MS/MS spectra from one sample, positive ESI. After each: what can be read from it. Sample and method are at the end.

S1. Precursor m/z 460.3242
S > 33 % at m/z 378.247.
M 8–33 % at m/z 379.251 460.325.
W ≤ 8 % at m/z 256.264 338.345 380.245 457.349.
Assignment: Candidate ion formulas, none certain: C28H46NO2S+ 0.46. Observed at 2324 s.

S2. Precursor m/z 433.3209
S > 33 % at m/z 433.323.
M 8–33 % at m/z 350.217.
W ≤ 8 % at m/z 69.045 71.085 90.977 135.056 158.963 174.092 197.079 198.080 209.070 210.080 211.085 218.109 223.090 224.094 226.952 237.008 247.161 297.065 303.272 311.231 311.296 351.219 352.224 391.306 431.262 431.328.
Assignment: By mass alone: 71.085 C5H11+, 69.045 C3H5N2+. Observed at 2326 s.

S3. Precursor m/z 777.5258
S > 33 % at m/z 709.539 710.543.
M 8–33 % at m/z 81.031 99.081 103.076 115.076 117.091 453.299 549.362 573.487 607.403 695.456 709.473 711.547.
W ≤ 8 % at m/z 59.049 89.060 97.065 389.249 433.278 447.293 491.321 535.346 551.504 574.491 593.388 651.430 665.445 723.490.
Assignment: By mass alone: 117.091 C6H13O2+, 115.076 C6H11O2+, 103.076 C5H11O2+, 99.081 C6H11O+, 97.065 C6H9O+, 89.060 C4H9O2+, 59.049 C3H7O+. Observed at 2328 s.

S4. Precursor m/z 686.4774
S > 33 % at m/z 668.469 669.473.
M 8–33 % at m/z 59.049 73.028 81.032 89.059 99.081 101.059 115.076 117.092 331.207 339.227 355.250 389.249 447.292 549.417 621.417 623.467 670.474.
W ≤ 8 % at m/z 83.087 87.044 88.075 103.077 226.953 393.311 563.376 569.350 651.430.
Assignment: Mass differences fit H2O to 668.469. By mass alone: 117.092 C6H13O2+, 115.076 C6H11O2+, 99.081 C6H11O+, 89.059 C4H9O2+, 88.075 C4H10NO+, 87.044 C4H7O2+, 73.028 C3H5O2+, 59.049 C3H7O+. Observed at 2328 s.

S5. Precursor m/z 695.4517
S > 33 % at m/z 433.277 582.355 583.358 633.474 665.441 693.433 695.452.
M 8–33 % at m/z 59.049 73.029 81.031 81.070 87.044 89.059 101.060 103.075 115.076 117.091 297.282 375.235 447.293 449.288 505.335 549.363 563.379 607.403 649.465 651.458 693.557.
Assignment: Mass differences fit CH2O to 665.441. By mass alone: 115.076 C6H11O2+, 101.060 C5H9O2+, 87.044 C4H7O2+, 81.070 C6H9+, 73.029 C3H5O2+, 59.049 C3H7O+. Observed at 2331 s.

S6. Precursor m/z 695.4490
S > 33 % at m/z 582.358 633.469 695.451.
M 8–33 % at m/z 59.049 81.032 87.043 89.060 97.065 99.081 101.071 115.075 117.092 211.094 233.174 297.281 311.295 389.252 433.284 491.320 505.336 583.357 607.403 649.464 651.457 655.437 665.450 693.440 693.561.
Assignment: By mass alone: 117.092 C6H13O2+, 101.071 C4H9N2O+, 99.081 C6H11O+, 97.065 C6H9O+, 89.060 C4H9O2+, 59.049 C3H7O+. Observed at 2333 s.

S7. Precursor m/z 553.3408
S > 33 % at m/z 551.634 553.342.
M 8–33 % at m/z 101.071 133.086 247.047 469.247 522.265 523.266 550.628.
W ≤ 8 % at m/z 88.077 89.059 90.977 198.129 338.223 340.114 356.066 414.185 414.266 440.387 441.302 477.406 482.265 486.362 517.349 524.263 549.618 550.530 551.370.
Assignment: By mass alone: 133.086 C6H13O3+, 101.071 C4H9N2O+, 89.059 C4H9O2+. Observed at 2337 s.

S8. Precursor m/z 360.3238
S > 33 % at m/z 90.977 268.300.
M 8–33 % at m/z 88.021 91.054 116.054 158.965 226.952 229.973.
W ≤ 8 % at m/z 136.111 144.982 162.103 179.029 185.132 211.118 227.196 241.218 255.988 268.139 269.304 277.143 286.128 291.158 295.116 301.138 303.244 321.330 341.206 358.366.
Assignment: Ion formula probably C22H43NNaO+. This ion alone may not settle the call. Some main peaks are unassigned, so the spectrum may be mixed. Observed at 2343 s.

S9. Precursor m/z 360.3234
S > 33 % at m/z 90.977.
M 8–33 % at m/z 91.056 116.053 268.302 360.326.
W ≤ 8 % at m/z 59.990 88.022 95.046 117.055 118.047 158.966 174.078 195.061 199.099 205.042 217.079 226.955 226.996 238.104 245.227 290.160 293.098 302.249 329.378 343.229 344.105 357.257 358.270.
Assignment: Ion formula C22H43NNaO+; adduct and structure open. This ion alone may not settle the call. Some main peaks are unassigned, so the spectrum may be mixed. Observed at 2345 s.

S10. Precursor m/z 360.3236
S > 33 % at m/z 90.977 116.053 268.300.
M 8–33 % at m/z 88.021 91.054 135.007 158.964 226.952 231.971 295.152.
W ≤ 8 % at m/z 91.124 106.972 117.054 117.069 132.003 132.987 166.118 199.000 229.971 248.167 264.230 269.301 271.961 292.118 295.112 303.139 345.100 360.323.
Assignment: Ion formula C22H43NNaO+; adduct and structure open. This ion alone may not settle the call. Some main peaks are unassigned, so the spectrum may be mixed. Observed at 2346 s.

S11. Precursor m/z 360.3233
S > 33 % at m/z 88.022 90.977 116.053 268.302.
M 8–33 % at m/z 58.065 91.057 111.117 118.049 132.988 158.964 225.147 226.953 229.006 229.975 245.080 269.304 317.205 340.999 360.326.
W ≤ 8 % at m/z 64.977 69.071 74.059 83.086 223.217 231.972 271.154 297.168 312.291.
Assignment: Ion formula probably C22H43NNaO+. This ion alone may not settle the call. Some main peaks are unassigned, so the spectrum may be mixed. Observed at 2347 s.

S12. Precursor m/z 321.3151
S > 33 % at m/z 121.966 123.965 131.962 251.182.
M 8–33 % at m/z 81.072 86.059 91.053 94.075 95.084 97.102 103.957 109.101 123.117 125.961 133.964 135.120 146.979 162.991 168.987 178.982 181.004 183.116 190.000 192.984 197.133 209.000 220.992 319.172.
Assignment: Ion formula probably C22H41O+. A better scan would help confirm this. Some main peaks are unassigned, so the spectrum may be mixed. Observed at 2350 s.

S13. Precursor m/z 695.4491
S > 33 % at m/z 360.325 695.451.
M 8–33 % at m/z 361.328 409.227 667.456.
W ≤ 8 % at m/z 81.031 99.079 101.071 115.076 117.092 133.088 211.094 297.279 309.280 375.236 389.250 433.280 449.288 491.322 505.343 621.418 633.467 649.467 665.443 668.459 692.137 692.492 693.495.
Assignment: Mass differences fit CO to 667.456. By mass alone: 117.092 C6H13O2+, 115.076 C6H11O2+. Observed at 2358 s.

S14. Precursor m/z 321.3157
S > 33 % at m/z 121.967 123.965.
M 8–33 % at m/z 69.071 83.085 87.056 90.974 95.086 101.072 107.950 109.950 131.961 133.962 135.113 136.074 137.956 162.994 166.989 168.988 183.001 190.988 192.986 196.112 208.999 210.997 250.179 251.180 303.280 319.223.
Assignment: Ion formula probably C22H41O+. A better scan would help confirm this. Some main peaks are unassigned, so the spectrum may be mixed. Observed at 2359 s.

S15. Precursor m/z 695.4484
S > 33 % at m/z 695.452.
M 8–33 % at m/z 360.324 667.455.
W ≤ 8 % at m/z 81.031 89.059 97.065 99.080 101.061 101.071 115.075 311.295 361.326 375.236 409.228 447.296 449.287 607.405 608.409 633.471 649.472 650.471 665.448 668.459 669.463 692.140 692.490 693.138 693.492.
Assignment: Mass differences fit CO to 667.455. By mass alone: 115.075 C6H11O2+, 101.071 C4H9N2O+, 101.061 C5H9O2+, 97.065 C6H9O+. Observed at 2360 s.

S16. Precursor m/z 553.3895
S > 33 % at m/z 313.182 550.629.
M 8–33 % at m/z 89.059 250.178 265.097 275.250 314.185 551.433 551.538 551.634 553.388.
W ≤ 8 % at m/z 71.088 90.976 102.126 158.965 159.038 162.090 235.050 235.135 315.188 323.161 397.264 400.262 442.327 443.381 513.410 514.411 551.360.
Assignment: Ion formula probably C30H58NaO5S+. A better scan would help confirm this. Observed at 2360 s.

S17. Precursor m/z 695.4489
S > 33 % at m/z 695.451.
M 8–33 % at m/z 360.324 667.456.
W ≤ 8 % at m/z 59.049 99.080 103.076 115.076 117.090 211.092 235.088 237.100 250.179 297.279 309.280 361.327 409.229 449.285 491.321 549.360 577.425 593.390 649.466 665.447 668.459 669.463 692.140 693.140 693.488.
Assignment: Mass differences fit CO to 667.456. By mass alone: 115.076 C6H11O2+, 103.076 C5H11O2+, 99.080 C6H11O+, 59.049 C3H7O+. Observed at 2361 s.

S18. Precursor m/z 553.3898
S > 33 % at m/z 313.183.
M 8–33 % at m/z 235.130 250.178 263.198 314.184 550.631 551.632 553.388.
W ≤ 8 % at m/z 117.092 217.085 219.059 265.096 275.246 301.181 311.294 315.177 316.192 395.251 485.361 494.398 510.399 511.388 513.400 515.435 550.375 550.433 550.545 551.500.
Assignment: Ion formula probably C30H58NaO5S+. A better scan would help confirm this. Observed at 2363 s.
Chance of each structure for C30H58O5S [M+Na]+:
- Didodecyl 3,3'-sulphinylbispropionate, CCCCCCCCCCCCOC(=O)CC[S+]([O-])CCC(=O)OCCCCCCCCCCCC 0.24
- other 0.76
Assigned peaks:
- 263.198: C15H28NaO2+
- 313.183: C15H30NaO3S+
- 513.400: C30H57O4S+ (HNaO lost)
- 553.388: C30H58NaO5S+ (precursor)

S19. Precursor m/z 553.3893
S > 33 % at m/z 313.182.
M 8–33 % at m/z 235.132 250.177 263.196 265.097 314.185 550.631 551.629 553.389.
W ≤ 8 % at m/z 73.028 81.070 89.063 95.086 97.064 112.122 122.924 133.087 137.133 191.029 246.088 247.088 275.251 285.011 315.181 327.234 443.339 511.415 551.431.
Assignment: Ion formula probably C30H58NaO5S+. A better scan would help confirm this. Observed at 2365 s.
Chance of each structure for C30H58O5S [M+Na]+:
- Didodecyl 3,3'-sulphinylbispropionate, CCCCCCCCCCCCOC(=O)CC[S+]([O-])CCC(=O)OCCCCCCCCCCCC 0.24
- other 0.76
Assigned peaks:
- 73.028: C3H5O2+
- 95.086: C7H11+
- 97.064: C6H9O+
- 137.133: C10H17+
- 235.132: C12H20NaO3+
- 313.182: C15H30NaO3S+
- 327.234: C17H36NaO2S+
- 553.389: C30H58NaO5S+ (precursor)

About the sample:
Organism: Pseudomonas aurantiaca
Acquired on: maXis
Preparation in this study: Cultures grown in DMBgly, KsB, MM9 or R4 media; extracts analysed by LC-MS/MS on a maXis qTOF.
Study design: Paired omics dataset of Pseudomonas, Streptomyces and Nocardia strains grown in different media, with medium controls and blanks. Metabolites were profiled by LC-MS for molecular networking.
Medium: KsB
Strain: PB-St2
Project: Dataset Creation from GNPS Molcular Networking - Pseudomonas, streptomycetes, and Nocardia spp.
